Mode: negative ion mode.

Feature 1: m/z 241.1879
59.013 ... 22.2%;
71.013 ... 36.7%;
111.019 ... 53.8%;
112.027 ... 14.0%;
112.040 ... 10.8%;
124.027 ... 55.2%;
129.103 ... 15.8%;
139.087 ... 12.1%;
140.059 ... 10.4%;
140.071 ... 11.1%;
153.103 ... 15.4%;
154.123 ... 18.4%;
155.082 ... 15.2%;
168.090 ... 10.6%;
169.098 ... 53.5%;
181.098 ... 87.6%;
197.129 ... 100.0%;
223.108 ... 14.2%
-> Not annotated. The spectrum may be mixed. Retention time: 0.9 min. Collision energy 57.

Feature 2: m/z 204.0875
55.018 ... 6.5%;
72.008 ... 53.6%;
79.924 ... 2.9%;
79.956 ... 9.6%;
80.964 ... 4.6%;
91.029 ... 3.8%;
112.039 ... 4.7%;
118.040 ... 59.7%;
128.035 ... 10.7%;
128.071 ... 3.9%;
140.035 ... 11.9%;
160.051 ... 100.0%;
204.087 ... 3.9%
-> Composition C8H14NO5-; not identified further. Some main peaks are unassigned, so the spectrum may be mixed. The spectrum may be mixed. Retention time: 1.2 min. Collision energy 57.

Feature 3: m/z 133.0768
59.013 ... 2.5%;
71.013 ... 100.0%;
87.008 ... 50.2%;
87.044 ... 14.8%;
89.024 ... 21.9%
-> No confident match or formula. The spectrum may be mixed. Retention time: 1.4 min. Collision energy 57.

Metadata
Mass spectrometer: Thermo Q Exactive HF hybrid Orbitrap
Preparation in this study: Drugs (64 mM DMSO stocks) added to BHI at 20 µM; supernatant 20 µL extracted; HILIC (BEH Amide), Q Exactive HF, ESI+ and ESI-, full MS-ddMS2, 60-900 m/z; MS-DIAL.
This injection: run type: medium control; material: bacterial growth medium; medium: Brain Heart Infusion; dose: 20 µM; treatment: Lidocaine
Data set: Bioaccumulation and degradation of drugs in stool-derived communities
